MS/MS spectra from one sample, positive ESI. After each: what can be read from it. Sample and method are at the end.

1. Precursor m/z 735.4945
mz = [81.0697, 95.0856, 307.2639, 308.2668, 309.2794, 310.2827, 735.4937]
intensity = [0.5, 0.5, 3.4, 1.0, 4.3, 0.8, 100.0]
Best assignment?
Small ions: 95.0856 C7H11+, 81.0697 C6H9+. Elutes at 25.3 min.

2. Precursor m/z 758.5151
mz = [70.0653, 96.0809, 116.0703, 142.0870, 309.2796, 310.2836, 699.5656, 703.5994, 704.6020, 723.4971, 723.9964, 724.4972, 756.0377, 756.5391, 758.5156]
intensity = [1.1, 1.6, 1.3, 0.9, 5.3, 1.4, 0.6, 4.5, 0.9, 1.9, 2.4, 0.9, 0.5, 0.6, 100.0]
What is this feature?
Small ions: 116.0703 C5H10NO2+, 96.0809 C6H10N+, 70.0653 C4H8N+. Elutes at 26.8 min.

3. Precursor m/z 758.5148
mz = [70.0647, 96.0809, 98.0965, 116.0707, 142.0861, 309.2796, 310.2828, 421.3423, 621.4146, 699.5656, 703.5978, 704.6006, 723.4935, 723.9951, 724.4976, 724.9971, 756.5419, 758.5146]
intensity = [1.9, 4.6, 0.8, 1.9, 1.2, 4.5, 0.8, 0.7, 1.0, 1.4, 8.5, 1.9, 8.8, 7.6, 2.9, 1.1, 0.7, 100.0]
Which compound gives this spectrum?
Small ions: 116.0707 C5H10NO2+, 96.0809 C6H10N+, 70.0647 C4H8N+. Elutes at 26.7 min.

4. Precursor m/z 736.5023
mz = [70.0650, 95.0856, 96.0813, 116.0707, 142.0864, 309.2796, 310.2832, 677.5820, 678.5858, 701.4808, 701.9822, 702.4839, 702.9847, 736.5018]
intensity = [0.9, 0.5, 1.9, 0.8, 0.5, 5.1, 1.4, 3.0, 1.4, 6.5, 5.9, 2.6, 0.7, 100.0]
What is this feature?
Small ions: 116.0707 C5H10NO2+, 96.0813 C6H10N+, 70.0650 C4H8N+. Elutes at 26.5 min.

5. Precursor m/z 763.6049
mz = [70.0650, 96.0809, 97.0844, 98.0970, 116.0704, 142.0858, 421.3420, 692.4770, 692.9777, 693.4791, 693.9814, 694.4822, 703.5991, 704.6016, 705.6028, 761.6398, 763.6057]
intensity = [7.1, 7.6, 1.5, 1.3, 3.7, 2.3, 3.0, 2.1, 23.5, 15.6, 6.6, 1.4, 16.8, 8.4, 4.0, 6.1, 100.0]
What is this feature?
Small ions: 116.0704 C5H10NO2+, 96.0809 C6H10N+, 70.0650 C4H8N+. Elutes at 26.1 min.

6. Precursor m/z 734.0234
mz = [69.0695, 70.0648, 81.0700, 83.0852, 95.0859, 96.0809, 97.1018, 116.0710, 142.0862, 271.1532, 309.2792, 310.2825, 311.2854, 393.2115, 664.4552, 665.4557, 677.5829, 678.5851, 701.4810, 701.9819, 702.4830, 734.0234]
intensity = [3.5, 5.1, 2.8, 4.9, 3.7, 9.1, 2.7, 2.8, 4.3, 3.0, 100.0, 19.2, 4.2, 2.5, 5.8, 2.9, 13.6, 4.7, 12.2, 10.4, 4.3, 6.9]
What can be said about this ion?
Small ions: 96.0809 C6H10N+, 70.0648 C4H8N+. Elutes at 26.5 min.

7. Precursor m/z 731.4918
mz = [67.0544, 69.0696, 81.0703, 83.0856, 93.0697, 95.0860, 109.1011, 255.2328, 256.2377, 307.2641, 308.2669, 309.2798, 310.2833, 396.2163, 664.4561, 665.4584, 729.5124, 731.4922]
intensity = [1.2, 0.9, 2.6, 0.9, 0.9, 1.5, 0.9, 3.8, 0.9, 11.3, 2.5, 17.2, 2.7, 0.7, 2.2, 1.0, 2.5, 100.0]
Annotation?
Small ions: 95.0860 C7H11+, 81.0703 C6H9+, 67.0544 C5H7+. Elutes at 25.4 min.

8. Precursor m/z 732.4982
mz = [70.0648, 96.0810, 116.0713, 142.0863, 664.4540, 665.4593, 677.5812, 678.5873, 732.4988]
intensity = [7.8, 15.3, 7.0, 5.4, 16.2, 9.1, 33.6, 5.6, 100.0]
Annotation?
Small ions: 116.0713 C5H10NO2+, 96.0810 C6H10N+, 70.0648 C4H8N+. Elutes at 27.0 min.

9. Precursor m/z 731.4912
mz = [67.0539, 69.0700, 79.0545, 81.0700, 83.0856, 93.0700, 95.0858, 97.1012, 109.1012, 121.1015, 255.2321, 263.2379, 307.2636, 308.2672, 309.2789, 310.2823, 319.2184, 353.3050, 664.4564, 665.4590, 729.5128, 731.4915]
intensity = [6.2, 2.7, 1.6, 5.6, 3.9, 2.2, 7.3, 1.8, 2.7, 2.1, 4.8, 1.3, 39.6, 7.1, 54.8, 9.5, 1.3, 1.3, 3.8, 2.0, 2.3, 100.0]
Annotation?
Small ions: 95.0858 C7H11+, 81.0700 C6H9+, 67.0539 C5H7+. Elutes at 25.3 min.

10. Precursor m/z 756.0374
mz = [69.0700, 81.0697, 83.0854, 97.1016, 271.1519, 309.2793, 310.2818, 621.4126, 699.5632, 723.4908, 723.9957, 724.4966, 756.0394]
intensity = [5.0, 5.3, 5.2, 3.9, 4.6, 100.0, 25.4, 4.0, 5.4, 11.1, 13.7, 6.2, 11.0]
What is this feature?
Small ions: 83.0854 C6H11+, 81.0697 C6H9+, 69.0700 C5H9+. Elutes at 26.8 min.

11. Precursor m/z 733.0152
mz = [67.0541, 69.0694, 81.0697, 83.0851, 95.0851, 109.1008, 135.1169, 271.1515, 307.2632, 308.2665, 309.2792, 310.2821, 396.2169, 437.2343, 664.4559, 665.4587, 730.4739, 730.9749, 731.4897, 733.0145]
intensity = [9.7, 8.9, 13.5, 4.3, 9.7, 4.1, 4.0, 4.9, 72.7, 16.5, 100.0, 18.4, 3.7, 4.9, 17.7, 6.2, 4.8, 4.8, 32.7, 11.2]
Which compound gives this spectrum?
Small ions: 95.0851 C7H11+, 81.0697 C6H9+, 67.0541 C5H7+. Elutes at 25.2 min.

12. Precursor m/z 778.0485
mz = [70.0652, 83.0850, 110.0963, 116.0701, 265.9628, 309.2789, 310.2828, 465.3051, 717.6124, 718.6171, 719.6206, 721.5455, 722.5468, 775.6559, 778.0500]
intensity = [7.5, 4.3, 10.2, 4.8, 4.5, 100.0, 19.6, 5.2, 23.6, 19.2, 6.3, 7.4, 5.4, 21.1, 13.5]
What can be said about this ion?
Small ions: 110.0963 C7H12N+, 70.0652 C4H8N+. Elutes at 27.1 min.

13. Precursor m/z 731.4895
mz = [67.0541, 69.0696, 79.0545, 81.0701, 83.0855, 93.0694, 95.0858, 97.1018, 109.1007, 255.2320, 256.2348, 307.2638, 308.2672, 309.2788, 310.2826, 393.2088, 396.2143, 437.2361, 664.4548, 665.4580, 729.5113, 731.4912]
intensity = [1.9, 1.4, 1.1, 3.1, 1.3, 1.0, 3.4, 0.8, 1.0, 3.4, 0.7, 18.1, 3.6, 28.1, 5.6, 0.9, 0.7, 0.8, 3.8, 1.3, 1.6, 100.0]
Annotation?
Small ions: 95.0858 C7H11+, 81.0701 C6H9+, 67.0541 C5H7+. Elutes at 25.3 min.

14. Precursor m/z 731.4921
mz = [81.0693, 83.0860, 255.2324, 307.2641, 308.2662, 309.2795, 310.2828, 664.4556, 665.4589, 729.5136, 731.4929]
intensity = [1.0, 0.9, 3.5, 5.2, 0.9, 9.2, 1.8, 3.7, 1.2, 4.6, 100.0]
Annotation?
Small ions: 83.0860 C6H11+, 81.0693 C6H9+. Elutes at 25.4 min.

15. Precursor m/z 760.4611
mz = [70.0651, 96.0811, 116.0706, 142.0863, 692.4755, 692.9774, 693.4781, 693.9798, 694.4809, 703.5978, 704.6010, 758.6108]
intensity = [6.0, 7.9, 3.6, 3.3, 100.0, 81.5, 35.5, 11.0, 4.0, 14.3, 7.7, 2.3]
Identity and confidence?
Small ions: 96.0811 C6H10N+, 70.0651 C4H8N+. Elutes at 26.2 min.

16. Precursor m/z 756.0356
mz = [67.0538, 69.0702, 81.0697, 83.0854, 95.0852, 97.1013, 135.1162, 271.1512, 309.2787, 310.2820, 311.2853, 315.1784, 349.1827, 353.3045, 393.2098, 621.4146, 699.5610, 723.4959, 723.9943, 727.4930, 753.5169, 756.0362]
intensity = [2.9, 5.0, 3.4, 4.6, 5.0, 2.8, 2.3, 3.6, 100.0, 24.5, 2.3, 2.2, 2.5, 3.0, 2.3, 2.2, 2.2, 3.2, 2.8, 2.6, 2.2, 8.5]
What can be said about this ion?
Small ions: 95.0852 C7H11+, 69.0702 C5H9+. Elutes at 26.8 min.

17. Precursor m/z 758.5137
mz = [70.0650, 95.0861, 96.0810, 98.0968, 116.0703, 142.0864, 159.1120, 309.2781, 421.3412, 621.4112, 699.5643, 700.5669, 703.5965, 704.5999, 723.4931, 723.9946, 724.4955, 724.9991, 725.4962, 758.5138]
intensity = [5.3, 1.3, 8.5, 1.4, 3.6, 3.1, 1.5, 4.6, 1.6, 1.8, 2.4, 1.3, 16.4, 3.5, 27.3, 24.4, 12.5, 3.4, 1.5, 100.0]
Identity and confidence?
Small ions: 116.0703 C5H10NO2+, 96.0810 C6H10N+, 70.0650 C4H8N+. Elutes at 26.7 min.

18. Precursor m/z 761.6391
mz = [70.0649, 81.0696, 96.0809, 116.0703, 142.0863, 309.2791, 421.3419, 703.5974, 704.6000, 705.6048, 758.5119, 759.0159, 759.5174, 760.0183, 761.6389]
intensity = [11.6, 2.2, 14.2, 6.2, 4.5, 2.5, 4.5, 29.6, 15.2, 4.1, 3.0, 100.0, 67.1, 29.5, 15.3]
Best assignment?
Small ions: 116.0703 C5H10NO2+, 96.0809 C6H10N+, 70.0649 C4H8N+. Elutes at 26.8 min.

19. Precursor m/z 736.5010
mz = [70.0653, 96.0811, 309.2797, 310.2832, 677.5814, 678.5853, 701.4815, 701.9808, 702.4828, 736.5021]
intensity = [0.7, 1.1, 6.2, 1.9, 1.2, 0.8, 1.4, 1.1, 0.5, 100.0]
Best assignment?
Small ions: 96.0811 C6H10N+, 70.0653 C4H8N+. Elutes at 26.5 min.

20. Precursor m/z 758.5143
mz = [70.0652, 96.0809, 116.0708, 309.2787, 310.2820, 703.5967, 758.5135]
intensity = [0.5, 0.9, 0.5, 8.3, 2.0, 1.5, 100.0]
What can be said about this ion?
Small ions: 116.0708 C5H10NO2+, 96.0809 C6H10N+, 70.0652 C4H8N+. Elutes at 26.8 min.

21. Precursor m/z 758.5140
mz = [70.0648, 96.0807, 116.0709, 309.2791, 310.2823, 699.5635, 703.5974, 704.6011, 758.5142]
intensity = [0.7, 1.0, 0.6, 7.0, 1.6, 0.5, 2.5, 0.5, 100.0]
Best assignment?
Small ions: 116.0709 C5H10NO2+, 96.0807 C6H10N+, 70.0648 C4H8N+. Elutes at 26.8 min.

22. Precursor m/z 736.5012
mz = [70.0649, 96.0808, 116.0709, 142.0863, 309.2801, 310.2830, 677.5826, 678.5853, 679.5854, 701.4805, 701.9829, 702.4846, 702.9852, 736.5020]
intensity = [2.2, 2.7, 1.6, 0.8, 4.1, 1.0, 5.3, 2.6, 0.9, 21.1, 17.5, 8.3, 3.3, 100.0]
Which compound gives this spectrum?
Small ions: 116.0709 C5H10NO2+, 96.0808 C6H10N+, 70.0649 C4H8N+. Elutes at 26.5 min.

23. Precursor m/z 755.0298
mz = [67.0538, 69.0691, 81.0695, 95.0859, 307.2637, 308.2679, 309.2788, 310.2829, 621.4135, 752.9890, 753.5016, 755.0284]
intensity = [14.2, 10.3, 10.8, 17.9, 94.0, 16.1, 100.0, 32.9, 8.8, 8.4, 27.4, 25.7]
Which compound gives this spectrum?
Small ions: 95.0859 C7H11+, 81.0695 C6H9+, 67.0538 C5H7+. Elutes at 25.5 min.

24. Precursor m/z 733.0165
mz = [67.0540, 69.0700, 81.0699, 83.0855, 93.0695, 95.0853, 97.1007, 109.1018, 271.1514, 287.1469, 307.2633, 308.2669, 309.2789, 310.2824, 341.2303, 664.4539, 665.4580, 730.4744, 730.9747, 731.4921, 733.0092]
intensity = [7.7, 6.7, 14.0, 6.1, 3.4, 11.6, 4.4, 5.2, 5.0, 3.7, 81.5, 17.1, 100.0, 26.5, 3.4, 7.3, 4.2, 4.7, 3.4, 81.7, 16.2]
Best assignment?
Small ions: 95.0853 C7H11+, 81.0699 C6H9+, 67.0540 C5H7+. Elutes at 25.3 min.

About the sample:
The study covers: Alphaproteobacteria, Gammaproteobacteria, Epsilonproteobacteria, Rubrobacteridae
Instrument: maXis
Extract: acetone extract of biomass
Method: C18 reversed phase, positive ESI, maXis QToF
Material: bacterial cells
Title: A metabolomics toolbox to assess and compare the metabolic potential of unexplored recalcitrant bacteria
